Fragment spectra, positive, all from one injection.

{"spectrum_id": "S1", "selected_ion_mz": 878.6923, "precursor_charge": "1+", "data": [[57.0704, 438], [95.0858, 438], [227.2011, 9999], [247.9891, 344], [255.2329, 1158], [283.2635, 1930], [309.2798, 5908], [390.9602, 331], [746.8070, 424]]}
Likely formula C48H92O12 ([M+NH4]+, ion C48H96NO12+). Estimated probability 0.77. Observed at 485 s.
Ranked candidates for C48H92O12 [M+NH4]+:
- CCCCCCCCC=CCCCCCCCC(=O)OCCOCCOCCOCCOCCOCCOCCOCCOCCOC(=O)CCCCCCCCCCC (in silico) 21%
- something else 79%
Assigned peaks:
- m/z 309.2798 C20H37O2+
- m/z 283.2635 C18H35O2+
- m/z 255.2329 C16H31O2+
- m/z 227.2011 C14H27O2+
- m/z 95.0858 C7H11+
- m/z 57.0704 C4H9+

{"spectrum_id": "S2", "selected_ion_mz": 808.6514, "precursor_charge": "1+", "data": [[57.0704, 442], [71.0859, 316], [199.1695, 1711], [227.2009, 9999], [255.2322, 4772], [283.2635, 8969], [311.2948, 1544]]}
[M+NH4]+ of C44H86O11; a weak lead is CCCCCCCCCCCCCCCC(=O)OCCOCCOCCOCCOCCOCCOCCOCCOC(=O)CCCCCCCCCCC or something close to it. Class: Glycerolipids. Estimated probability 0.57. Observed at 487 s.
Ranked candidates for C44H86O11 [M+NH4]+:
- CCCCCCCCCCCCCCCC(=O)OCCOCCOCCOCCOCCOCCOCCOCCOC(=O)CCCCCCCCCCC 57%
- CCCCCCCCCCCCCCCCCC(=O)OCCOCCOCCOCCOCCOCCOCCOCCOC(=O)CCCCCCCCC 4%
- CCCCCCCCCCCCCC(=O)OCCOCCOCCOCCOCCOCCOCCOCCOC(=O)CCCCCCCCCCCCC (in silico) 3%
- something else 36%
Assigned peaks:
- m/z 311.2948 C20H39O2+
- m/z 283.2635 C18H35O2+
- m/z 255.2322 C16H31O2+
- m/z 227.2009 C14H27O2+
- m/z 199.1695 C12H23O2+
- m/z 57.0704 C4H9+

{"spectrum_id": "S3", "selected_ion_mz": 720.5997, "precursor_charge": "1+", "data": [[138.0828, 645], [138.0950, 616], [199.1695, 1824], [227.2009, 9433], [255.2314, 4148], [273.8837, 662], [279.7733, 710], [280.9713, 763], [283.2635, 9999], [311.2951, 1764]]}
Likely CCCCCCCCCCCCCCCC(=O)OCCOCCOCCOCCOCCOCCOC(=O)CCCCCCCCCCC or a close isomer (C40H78O9, [M+NH4]+). Estimated probability 0.75. Observed at 492 s.
Assigned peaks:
- m/z 311.2951 C20H39O2+
- m/z 283.2635 C18H35O2+
- m/z 255.2314 C16H31O2+
- m/z 227.2009 C14H27O2+
- m/z 199.1695 C12H23O2+

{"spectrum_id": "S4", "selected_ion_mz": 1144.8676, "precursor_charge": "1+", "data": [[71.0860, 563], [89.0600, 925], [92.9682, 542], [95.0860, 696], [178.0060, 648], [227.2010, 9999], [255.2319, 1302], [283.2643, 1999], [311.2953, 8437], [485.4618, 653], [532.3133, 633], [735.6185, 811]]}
Small ions: 95.0860 C7H11+, 89.0600 C4H9O2+, 71.0860 C5H11+. Observed at 496 s.

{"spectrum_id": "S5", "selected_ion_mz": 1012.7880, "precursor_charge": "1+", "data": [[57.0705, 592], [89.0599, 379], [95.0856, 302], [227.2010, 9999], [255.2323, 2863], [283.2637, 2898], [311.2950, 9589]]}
Likely CCCCCCCCCCCCCCCCCC(=O)OCCOCCOCCOCCOCCOCCOCCOCCOCCOCCOCCOCCOC(=O)CCCCCCCCCCC or a close isomer (C54H106O15, [M+NH4]+). Estimated probability 0.73. Observed at 499 s.
Ranked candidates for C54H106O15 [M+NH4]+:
- CCCCCCCCCCCCCCCCCC(=O)OCCOCCOCCOCCOCCOCCOCCOCCOCCOCCOCCOCCOC(=O)CCCCCCCCCCC 73%
- something else 27%
Assigned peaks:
- m/z 311.2950 C20H39O2+
- m/z 283.2637 C18H35O2+
- m/z 255.2323 C16H31O2+
- m/z 227.2010 C14H27O2+
- m/z 57.0705 C4H9+

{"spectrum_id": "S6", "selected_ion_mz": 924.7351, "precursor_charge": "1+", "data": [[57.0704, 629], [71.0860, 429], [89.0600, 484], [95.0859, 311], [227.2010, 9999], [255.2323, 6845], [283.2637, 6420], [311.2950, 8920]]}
[M+NH4]+ of C50H98O13; a weak lead is CCCCCCCCCCCCCCCCCC(=O)OCCOCCOCCOCCOCCOCCOCCOCCOCCOCCOC(=O)CCCCCCCCCCC or something close to it. Estimated probability 0.67. Observed at 500 s.
Ranked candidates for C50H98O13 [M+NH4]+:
- CCCCCCCCCCCCCCCCCC(=O)OCCOCCOCCOCCOCCOCCOCCOCCOCCOCCOC(=O)CCCCCCCCCCC 67%
- something else 33%
Assigned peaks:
- m/z 311.2950 C20H39O2+
- m/z 283.2637 C18H35O2+
- m/z 255.2323 C16H31O2+
- m/z 227.2010 C14H27O2+
- m/z 71.0860 C5H11+
- m/z 57.0704 C4H9+

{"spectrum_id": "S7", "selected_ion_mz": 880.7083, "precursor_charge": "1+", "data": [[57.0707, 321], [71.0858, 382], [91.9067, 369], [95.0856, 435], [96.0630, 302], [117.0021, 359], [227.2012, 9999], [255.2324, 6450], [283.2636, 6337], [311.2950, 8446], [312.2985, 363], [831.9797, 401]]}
[M+NH4]+ of C48H94O12; a weak lead is CCCCCCCCCCCCCCCCCC(=O)OCCOCCOCCOCCOCCOCCOCCOCCOCCOC(=O)CCCCCCCCCCC or something close to it. Estimated probability 0.51. Observed at 501 s.
Ranked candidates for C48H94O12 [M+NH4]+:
- CCCCCCCCCCCCCCCCCC(=O)OCCOCCOCCOCCOCCOCCOCCOCCOCCOC(=O)CCCCCCCCCCC 51%
- something else 49%
Assigned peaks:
- m/z 311.2950 C20H39O2+
- m/z 283.2636 C18H35O2+
- m/z 255.2324 C16H31O2+
- m/z 227.2012 C14H27O2+
- m/z 95.0856 C7H11+

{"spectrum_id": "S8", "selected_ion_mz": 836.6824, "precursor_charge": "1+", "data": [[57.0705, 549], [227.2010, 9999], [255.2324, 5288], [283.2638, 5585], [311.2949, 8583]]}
[M+NH4]+ of C46H90O11; a weak lead is CCCCCCCCCCCCCCCCCC(=O)OCCOCCOCCOCCOCCOCCOCCOCCOC(=O)CCCCCCCCCCC or something close to it. Estimated probability 0.50. Observed at 504 s.
Ranked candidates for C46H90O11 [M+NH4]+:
- CCCCCCCCCCCCCCCCCC(=O)OCCOCCOCCOCCOCCOCCOCCOCCOC(=O)CCCCCCCCCCC 50%
- something else 50%
Assigned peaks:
- m/z 311.2949 C20H39O2+
- m/z 283.2638 C18H35O2+
- m/z 255.2324 C16H31O2+
- m/z 227.2010 C14H27O2+
- m/z 57.0705 C4H9+

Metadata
Sample origin: Homo sapiens
Mass spectrometer: Q Exactive
Preparation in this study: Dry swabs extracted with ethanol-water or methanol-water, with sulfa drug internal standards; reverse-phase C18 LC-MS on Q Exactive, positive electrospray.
Run details: clinical group: Staphylococcus aureus device infection; time: day 18; method: C18 reverse phase, positive ESI, Q Exactive; treatment: bacteriophage therapy with antibiotics; material: saliva swab; extract: methanol-water (4:1)
Data set: Bacteriophage
MassIVE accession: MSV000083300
